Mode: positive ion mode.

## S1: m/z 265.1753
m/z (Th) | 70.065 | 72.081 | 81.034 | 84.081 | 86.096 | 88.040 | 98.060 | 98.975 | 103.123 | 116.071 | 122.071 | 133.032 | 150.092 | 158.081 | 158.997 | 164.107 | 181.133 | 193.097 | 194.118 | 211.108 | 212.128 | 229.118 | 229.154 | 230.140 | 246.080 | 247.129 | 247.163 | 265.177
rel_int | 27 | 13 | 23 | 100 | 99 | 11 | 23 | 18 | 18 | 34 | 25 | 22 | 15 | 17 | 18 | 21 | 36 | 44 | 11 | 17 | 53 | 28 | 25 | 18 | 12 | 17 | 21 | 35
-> Best ion formula, uncertain: C11H25N2O5+. This ion alone may not settle the call. Eluted at 0.3 min.
Annotated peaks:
- 70.065 = C4H8N+
- 72.081 = C4H10N+
- 81.034 = C5H5O+
- 84.081 = C5H10N+
- 86.096 = C5H12N+
- 88.040 = C3H6NO2+
- 98.060 = C5H8NO+
- 103.123 = C5H15N2+
- 116.071 = C5H10NO2+
- 150.092 = C9H12NO+
- 164.107 = C10H14NO+
- 181.133 = C10H17N2O+ loss of CH8O4
- 212.128 = C11H18NO3+ loss of 2 H2O + NH3
- 229.154 = C11H21N2O3+ loss of 2 H2O
- 265.177 = C11H25N2O5+ precursor

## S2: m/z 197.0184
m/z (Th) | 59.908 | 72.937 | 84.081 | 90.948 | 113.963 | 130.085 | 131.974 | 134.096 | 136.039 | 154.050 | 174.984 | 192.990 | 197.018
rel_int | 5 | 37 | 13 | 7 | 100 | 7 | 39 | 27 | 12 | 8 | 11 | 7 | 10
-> Reads as inorganic or metal-containing ion. Eluted at 1.6 min.

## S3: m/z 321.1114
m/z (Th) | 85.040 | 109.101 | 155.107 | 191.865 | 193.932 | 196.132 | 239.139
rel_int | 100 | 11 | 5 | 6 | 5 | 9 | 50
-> Ranked ion formulas (unconfirmed): C12H21N2O6S+ (score 0.53, explains 84%). Top candidate: [M+H]+ of C12H20N2O6S. Under C12H21N2O6S+: main product ions: 239.139 C12H19N2O3+, 196.132 C11H18NO2+, 155.107 C9H15O2+, 109.101 C8H13+, 85.040 C3H5N2O+. Eluted at 2.3 min.

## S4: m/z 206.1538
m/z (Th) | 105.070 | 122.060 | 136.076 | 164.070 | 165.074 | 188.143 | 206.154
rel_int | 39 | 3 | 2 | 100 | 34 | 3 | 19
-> Best ion formula, uncertain: C13H20NO+. Much of the strong signal is not assigned to this ion. Eluted at 2.6 min.

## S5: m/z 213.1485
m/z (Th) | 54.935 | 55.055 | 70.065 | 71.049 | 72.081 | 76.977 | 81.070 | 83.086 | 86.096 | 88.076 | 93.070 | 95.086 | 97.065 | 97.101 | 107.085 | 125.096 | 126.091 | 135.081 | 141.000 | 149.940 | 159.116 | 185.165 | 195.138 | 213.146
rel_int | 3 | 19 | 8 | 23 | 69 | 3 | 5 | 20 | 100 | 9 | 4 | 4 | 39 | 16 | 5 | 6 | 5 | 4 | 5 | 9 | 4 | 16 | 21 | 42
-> Neutral losses: H2O to 195.138. Low-mass fragments fit 125.096 C8H13O+, 107.085 C8H11+, 97.101 C7H13+, 97.065 C6H9O+, 83.086 C6H11+, 71.049 C4H7O+, 55.055 C4H7+. Eluted at 2.8 min.

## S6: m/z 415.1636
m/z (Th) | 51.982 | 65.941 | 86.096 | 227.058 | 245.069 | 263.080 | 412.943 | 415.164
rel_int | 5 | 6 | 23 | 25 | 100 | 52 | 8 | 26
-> Low-mass fragments fit 86.096 C5H12N+. Possible markers: 86.096 (leucine or isoleucine immonium). Ranked ion formulas (unconfirmed): C17H27N4O6S+ (score 0.18, explains 78%). Eluted at 3.3 min.

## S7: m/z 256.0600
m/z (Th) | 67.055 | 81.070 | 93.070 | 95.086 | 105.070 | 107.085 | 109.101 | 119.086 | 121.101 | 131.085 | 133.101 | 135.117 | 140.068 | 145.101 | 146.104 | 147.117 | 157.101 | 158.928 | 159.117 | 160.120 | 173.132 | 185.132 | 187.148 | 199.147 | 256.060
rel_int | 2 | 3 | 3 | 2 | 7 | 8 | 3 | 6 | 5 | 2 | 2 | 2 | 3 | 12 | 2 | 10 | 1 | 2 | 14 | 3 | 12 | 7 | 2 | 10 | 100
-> Low-mass fragments fit 93.070 C7H9+, 81.070 C6H9+, 67.055 C5H7+. Eluted at 4.0 min.

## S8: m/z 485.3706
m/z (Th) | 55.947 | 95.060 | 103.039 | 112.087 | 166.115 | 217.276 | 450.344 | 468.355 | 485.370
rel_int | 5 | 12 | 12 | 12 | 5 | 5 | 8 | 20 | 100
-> Composition C28H50N2NaO3+; not identified further. This ion alone may not settle the call. Eluted at 4.1 min.

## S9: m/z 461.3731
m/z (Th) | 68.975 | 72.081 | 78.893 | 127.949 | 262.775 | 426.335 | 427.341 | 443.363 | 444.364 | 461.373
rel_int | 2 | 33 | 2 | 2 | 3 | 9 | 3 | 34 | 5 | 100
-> C28H49N2O3+; most likely C28H48N2O3 as [M+H]+. No structure assigned. Likely class: Steroids and steroid derivatives. Eluted at 4.5 min.
Candidates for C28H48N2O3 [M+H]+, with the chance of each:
- CC(=CCC(=O)NCCCCN)C1CCC2C3C(O)CC4CC(O)CCC4(C)C3CCC12C (in silico), p=0.08
- CC(CCC(=O)NCCCCN)C1CCC2C3CCC4CC(=O)CCC4(C)C3CC(O)C12C (in silico), p=0.03
- something else, p=0.89
Annotated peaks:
- 72.081 = C4H10N+
- 426.335 = C28H44NO2+ loss of H2O + NH3
- 443.363 = C28H47N2O2+ loss of H2O
- 461.373 = C28H49N2O3+ precursor

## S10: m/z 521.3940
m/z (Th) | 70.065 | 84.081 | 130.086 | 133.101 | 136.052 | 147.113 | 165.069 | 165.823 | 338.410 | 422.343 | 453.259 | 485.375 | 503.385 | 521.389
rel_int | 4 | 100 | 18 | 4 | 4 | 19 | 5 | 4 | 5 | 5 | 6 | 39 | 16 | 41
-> [M+H]+ of C30H52N2O5; probably CC(CCC(=O)NCCCCC(N)C(=O)O)C1CCC2C3CCC4CC(O)CCC4(C)C3CC(O)C12C or a near isomer. Likely class: Steroids and steroid derivatives. Eluted at 4.6 min.
Candidates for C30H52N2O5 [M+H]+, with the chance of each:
- Lys-CDCA, CC(CCC(=O)NC(CCCCN)C(=O)O)C1CCC2C3C(O)CC4CC(O)CCC4(C)C3CCC12C, p=0.05
- CC(CCC(=O)NCCCCC(N)C(=O)O)C1CCC2C3C(O)CC4CC(O)CCC4(C)C3CCC12C (in silico), p=0.04
- CC(CCC(=O)NCCCCC(N)C(=O)O)C1CCC2C3CCC4CC(O)CCC4(C)C3CC(O)C12C, p=0.04
- CC(CCC(=O)NCCCCC(N)C(=O)O)C1CCC2C3CC(O)C4CC(O)CCC4(C)C3CCC12C (in silico), p=0.04
- something else, p=0.83
Annotated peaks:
- 70.065 = C4H8N+
- 84.081 = C5H10N+
- 130.086 = C6H12NO2+
- 147.113 = C6H15N2O2+
- 165.069 = C13H9+
- 422.343 = C29H44NO+ loss of CH9NO4
- 503.385 = C30H51N2O4+ loss of H2O
- 521.389 = C30H53N2O5+ precursor

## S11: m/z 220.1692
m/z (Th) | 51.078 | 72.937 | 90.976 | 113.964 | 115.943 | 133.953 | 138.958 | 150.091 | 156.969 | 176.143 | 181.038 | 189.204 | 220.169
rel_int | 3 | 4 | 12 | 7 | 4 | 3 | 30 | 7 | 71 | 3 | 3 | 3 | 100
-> Best ion formula, uncertain: C14H22NO+. This ion alone may not settle the call. Much of the strong signal is not assigned to this ion. Eluted at 5.7 min.

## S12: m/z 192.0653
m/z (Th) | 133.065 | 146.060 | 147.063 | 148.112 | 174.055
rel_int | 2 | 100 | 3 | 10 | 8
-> [M+H]+ of C10H9NO3, probably (2-oxo-2,3-dihydro-1H-indol-3-yl)acetic acid, O=C(O)CC1C(O)=Nc2ccccc21. Likely class: Indoles and derivatives. Eluted at 5.9 min.
Candidates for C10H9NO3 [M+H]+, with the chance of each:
- (2-oxo-2,3-dihydro-1H-indol-3-yl)acetic acid, O=C(O)CC1C(O)=Nc2ccccc21, p=0.76
- 4-hydroxy-1,2-dihydroquinoline-2-carboxylic acid, O=C(O)C1C=C(O)c2ccccc2N1, p=0.03
- something else, p=0.21
Annotated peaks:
- 146.060 = C9H8NO+ loss of CH2O2
- 174.055 = C10H8NO2+ loss of H2O

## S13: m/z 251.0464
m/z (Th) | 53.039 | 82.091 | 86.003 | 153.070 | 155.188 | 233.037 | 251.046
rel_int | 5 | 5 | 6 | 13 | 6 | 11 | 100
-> Best ion formula, uncertain: C12H12O4P+. Eluted at 7.5 min.

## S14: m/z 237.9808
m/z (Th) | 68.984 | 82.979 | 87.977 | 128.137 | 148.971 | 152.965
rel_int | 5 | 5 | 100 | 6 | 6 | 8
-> Reads as inorganic or metal-containing ion. Eluted at 11.3 min.

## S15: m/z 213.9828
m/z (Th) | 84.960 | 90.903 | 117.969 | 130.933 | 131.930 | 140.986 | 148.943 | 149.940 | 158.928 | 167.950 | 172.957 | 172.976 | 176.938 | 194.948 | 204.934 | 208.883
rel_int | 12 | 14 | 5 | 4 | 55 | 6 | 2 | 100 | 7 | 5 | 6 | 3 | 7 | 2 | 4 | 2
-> Reads as inorganic or metal-containing ion. Eluted at 11.9 min.

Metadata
Organism: Rattus norvegicus
MS platform: Q Exactive
Extract: 50% MeOH
Material: cecum
Method: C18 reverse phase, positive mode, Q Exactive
Setting: site NY
Project: CMI - SEED - Cecum Metabolomics
Keywords: rat, cecum, SEED, CMI
Accession: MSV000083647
